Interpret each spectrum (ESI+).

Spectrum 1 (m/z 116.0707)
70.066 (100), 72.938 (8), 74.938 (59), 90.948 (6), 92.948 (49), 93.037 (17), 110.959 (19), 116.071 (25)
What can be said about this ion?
Ion C5H10NO2+, likely [M+H]+ of C5H9NO2; structure open. Some main peaks are unassigned, so the spectrum may be mixed. Observed at 0.6 min.

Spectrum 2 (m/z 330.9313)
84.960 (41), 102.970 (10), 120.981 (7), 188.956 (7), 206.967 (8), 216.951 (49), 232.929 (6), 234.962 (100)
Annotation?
Reads as inorganic or metal-containing ion. Observed at 0.9 min.

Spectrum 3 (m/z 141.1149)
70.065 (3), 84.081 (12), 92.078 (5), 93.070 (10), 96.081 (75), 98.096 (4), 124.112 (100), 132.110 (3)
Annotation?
Fragments with one fitting formula: 124.112 C8H14N+, 96.081 C6H10N+, 84.081 C5H10N+. Observed at 1.0 min.

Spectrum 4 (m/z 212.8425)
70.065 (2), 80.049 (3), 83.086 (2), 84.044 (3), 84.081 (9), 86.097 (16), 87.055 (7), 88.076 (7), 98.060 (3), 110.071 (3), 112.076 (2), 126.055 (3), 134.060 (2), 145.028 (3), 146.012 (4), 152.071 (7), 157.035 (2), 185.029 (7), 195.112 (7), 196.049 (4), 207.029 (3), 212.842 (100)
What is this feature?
Unassigned. Observed at 1.0 min.

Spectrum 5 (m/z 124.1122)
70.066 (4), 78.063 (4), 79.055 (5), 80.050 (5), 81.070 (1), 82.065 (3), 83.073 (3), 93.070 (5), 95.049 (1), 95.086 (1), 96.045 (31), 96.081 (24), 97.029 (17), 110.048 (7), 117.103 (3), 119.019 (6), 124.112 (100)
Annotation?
The ion is C8H14N+. Observed at 1.1 min.

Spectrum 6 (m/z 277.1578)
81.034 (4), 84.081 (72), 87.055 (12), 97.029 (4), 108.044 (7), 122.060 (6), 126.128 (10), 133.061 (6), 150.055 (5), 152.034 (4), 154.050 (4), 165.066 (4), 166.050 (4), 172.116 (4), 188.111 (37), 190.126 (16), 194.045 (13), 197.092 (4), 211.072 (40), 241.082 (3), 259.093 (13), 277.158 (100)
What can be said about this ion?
Fragments with one fitting formula: 126.128 C8H16N+, 87.055 C3H7N2O+, 84.081 C5H10N+, 81.034 C5H5O+. Observed at 1.1 min.

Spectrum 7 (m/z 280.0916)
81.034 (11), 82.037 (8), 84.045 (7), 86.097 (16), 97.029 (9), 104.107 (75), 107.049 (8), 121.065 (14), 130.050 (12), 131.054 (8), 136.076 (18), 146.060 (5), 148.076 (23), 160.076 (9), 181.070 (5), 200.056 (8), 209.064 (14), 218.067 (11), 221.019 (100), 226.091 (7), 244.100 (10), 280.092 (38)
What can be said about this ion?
Tentatively Glycero-3-phosphocholine, C[N+](C)(C)CCOP(=O)([O-])OCC(O)CO (C8H20NO6P, [M+Na]+). Likely class: Glycerophospholipids. Observed at 1.1 min.
Fragment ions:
m/z 280.092 C8H20NNaO6P+ (precursor)
m/z 221.019 C5H11NaO6P+
m/z 136.076 C8H10NO+
m/z 130.050 C5H8NO3+
m/z 121.065 C8H9O+
m/z 107.049 C7H7O+
m/z 104.107 C5H14NO+
m/z 97.029 C5H5O2+
m/z 86.097 C5H12N+
m/z 84.045 C4H6NO+
m/z 81.034 C5H5O+
Possible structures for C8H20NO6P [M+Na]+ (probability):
Glycero-3-phosphocholine, C[N+](C)(C)CCOP(=O)([O-])OCC(O)CO: 56%
beta-glycerylphosphocholine, C[N+](C)(C)CCOP(=O)([O-])OC(CO)CO: 7%
none of these: 37%

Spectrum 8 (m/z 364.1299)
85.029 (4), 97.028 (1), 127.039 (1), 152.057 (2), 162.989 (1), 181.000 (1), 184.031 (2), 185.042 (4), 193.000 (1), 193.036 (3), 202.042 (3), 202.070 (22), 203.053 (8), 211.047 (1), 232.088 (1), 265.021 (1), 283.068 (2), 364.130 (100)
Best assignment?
Fragments with one fitting formula: 127.039 C6H7O3+, 97.028 C5H5O2+, 85.029 C4H5O2+. Observed at 1.3 min.

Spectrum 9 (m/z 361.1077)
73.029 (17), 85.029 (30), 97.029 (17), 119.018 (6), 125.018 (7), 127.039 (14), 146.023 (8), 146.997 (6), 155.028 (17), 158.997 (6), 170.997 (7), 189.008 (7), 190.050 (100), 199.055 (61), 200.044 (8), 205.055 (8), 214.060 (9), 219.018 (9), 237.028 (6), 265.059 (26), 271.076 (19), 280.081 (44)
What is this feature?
Precursor loses C6H10O5 to 199.055. Fragments with one fitting formula: 127.039 C6H7O3+, 97.029 C5H5O2+, 85.029 C4H5O2+, 73.029 C3H5O2+. Observed at 1.3 min.

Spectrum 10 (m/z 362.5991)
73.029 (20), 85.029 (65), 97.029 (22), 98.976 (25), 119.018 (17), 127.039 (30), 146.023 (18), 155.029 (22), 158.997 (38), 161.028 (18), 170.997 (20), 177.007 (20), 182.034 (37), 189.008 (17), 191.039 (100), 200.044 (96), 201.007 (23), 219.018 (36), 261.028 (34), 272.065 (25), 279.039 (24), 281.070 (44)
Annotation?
Fragments with one fitting formula: 127.039 C6H7O3+, 97.029 C5H5O2+, 85.029 C4H5O2+, 73.029 C3H5O2+. Observed at 1.3 min.

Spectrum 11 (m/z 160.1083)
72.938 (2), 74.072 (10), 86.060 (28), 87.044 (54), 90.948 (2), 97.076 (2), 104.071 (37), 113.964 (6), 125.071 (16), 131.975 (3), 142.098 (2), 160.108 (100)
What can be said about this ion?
Likely 4-[(N'-methylcarbamimidoyl)amino]butanoic acid, CN=C(N)NCCCC(=O)O (C6H13N3O2, [M+H]+). Likely class: Carboxylic acids and derivatives. Observed at 1.7 min.
Fragment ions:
m/z 160.108 C6H14N3O2+ (precursor)
m/z 125.071 C6H9N2O+
m/z 104.071 C4H10NO2+ (*NCCCC(=O)O)
m/z 87.044 C4H7O2+ (*CCCC(=O)O)
m/z 86.060 C4H8NO+
Possible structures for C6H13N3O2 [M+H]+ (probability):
4-[(N'-methylcarbamimidoyl)amino]butanoic acid, CN=C(N)NCCCC(=O)O: 71%
none of these: 29%

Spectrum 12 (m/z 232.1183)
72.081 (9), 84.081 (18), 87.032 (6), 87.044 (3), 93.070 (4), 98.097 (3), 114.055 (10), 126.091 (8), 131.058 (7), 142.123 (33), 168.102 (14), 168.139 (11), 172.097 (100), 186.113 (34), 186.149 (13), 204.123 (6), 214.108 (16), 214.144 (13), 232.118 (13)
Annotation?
Likely CC(C)C(C(=O)O)N1CC(O)CC1C(=O)O (C10H17NO5, [M+H]+). Likely class: Carboxylic acids and derivatives. Observed at 1.7 min.
Fragment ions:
m/z 232.118 C10H18NO5+ (precursor)
m/z 214.108 C10H16NO4+
m/z 204.123 C9H18NO4+
m/z 186.113 C9H16NO3+
m/z 172.097 C8H14NO3+
m/z 168.102 C9H14NO2+
m/z 142.123 C8H16NO+
m/z 126.091 C7H12NO+
m/z 114.055 C5H8NO2+
m/z 84.081 C5H10N+
m/z 72.081 C4H10N+ valine immonium
Possible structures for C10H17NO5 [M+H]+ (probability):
CC(C)C(C(=O)O)N1CC(O)CC1C(=O)O: 79%
none of these: 21%

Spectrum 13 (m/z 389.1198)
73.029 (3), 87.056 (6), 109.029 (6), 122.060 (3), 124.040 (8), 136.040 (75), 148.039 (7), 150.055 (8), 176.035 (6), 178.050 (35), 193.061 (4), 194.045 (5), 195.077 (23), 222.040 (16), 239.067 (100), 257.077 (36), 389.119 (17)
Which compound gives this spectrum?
Tentative composition C15H21N2O10+. Observed at 1.8 min.
Fragment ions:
m/z 389.119 C15H21N2O10+ (precursor)
m/z 257.077 C10H13N2O6+
m/z 239.067 C10H11N2O5+
m/z 222.040 C10H8NO5+
m/z 195.077 C9H11N2O3+
m/z 194.045 C9H8NO4+
m/z 193.061 C9H9N2O3+
m/z 178.050 C9H8NO3+
m/z 176.035 C9H6NO3+
m/z 150.055 C8H8NO2+
m/z 148.039 C8H6NO2+
m/z 136.040 C7H6NO2+
m/z 124.040 C6H6NO2+
m/z 109.029 C6H5O2+
m/z 87.056 C3H7N2O+

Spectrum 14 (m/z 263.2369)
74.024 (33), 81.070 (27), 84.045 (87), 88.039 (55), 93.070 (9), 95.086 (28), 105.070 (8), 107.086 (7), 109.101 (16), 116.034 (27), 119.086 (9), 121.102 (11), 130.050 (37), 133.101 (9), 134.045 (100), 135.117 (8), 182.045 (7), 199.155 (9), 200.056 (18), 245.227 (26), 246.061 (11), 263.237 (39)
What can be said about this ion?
The ion is C18H31O+. A better scan would help confirm this. Some main peaks are unassigned, so the spectrum may be mixed. Observed at 2.0 min.

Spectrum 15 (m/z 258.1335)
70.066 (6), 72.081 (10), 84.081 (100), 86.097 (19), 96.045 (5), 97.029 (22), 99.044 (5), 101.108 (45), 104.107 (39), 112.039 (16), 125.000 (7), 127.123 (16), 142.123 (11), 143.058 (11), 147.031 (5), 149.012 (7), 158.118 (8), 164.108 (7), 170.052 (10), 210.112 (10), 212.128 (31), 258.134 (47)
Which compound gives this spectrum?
Tentative composition C12H20NO5+. Likely class: Carboxylic acids and derivatives. Observed at 2.0 min.
Fragment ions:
m/z 258.134 C12H20NO5+ (precursor)
m/z 212.128 C11H18NO3+
m/z 210.112 C11H16NO3+
m/z 164.108 C10H14NO+
m/z 158.118 C8H16NO2+
m/z 142.123 C8H16NO+
m/z 112.039 C5H6NO2+
m/z 104.107 C5H14NO+
m/z 99.044 C5H7O2+
m/z 97.029 C5H5O2+
m/z 96.045 C5H6NO+
m/z 86.097 C5H12N+
m/z 84.081 C5H10N+
m/z 72.081 C4H10N+
m/z 70.066 C4H8N+

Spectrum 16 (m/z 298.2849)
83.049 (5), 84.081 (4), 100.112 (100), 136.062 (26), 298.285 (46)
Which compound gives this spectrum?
Candidate ion formulas, none certain: C17H36N3O+, score 0.47. Fragments with one fitting formula: 100.112 C6H14N+. Observed at 2.0 min.

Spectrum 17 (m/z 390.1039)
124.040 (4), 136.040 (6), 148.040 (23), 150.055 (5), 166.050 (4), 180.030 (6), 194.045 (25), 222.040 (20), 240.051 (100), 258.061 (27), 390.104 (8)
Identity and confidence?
Tentative composition C15H20NO11+. Observed at 2.7 min.
Fragment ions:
m/z 390.104 C15H20NO11+ (precursor)
m/z 258.061 C10H12NO7+
m/z 240.051 C10H10NO6+
m/z 222.040 C10H8NO5+
m/z 194.045 C9H8NO4+
m/z 180.030 C8H6NO4+
m/z 150.055 C8H8NO2+
m/z 148.040 C8H6NO2+
m/z 136.040 C7H6NO2+

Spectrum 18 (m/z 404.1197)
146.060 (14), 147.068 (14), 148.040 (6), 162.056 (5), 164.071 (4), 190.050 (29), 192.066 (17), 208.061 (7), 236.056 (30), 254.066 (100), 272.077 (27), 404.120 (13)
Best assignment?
Tentative composition C16H22NO11+. Observed at 3.2 min.
Fragment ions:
m/z 404.120 C16H22NO11+ (precursor)
m/z 272.077 C11H14NO7+
m/z 254.066 C11H12NO6+
m/z 236.056 C11H10NO5+
m/z 208.061 C10H10NO4+
m/z 192.066 C10H10NO3+
m/z 190.050 C10H8NO3+
m/z 162.056 C9H8NO2+
m/z 148.040 C8H6NO2+
m/z 147.068 C9H9NO+•
m/z 146.060 C9H8NO+

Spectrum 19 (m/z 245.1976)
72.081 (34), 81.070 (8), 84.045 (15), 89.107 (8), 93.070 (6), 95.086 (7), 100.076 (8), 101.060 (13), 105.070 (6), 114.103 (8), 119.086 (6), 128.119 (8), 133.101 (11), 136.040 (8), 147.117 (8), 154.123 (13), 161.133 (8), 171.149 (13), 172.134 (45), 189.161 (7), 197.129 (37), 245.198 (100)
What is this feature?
Tentative composition C11H25N4O2+. Observed at 3.3 min.
Fragment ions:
m/z 245.198 C11H25N4O2+ (precursor)
m/z 189.161 C9H21N2O2+
m/z 172.134 C9H18NO2+
m/z 171.149 C9H19N2O+
m/z 154.123 C9H16NO+
m/z 128.119 C6H14N3+
m/z 119.086 C9H11+
m/z 114.103 C5H12N3+
m/z 105.070 C8H9+
m/z 101.060 C5H9O2+
m/z 100.076 C5H10NO+
m/z 95.086 C7H11+
m/z 93.070 C7H9+
m/z 89.107 C4H13N2+
m/z 84.045 C4H6NO+
m/z 81.070 C6H9+
m/z 72.081 C4H10N+

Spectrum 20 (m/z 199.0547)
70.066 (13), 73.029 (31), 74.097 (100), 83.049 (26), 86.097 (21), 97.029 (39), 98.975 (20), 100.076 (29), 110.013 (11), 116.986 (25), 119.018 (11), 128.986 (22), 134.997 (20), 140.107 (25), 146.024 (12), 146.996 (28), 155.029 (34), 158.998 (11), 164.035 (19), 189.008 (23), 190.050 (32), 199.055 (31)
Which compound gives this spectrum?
Fragments with one fitting formula: 100.076 C5H10NO+, 97.029 C5H5O2+, 83.049 C5H7O+, 73.029 C3H5O2+, 70.066 C4H8N+. Observed at 3.5 min.

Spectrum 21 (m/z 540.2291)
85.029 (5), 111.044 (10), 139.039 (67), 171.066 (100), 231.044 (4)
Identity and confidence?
Ion C22H38NO14+, likely [M+NH4]+ of C22H34O14; structure open. Observed at 3.7 min.
Fragment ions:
m/z 171.066 C8H11O4+
m/z 139.039 C7H7O3+
m/z 111.044 C6H7O2+
m/z 85.029 C4H5O2+

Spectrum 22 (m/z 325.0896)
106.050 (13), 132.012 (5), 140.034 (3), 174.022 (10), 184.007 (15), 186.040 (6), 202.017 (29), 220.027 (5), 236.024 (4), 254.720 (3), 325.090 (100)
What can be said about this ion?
Fragments with one fitting formula: 140.034 C6H6NO3+, 106.050 C3H8NO3+. Observed at 4.0 min.

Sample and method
Source: Solanum lycopersicum
Acquired on: Q Exactive
Preparation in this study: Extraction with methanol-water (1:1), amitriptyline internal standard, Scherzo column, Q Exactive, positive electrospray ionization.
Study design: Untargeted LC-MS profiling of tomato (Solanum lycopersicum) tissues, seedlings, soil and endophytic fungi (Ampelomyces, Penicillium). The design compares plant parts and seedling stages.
Sample: method: Scherzo column, positive ESI, Q Exactive; material: Roots; extract: methanol-water (1:1)
Study: Tomato Endophyte Positive Mode
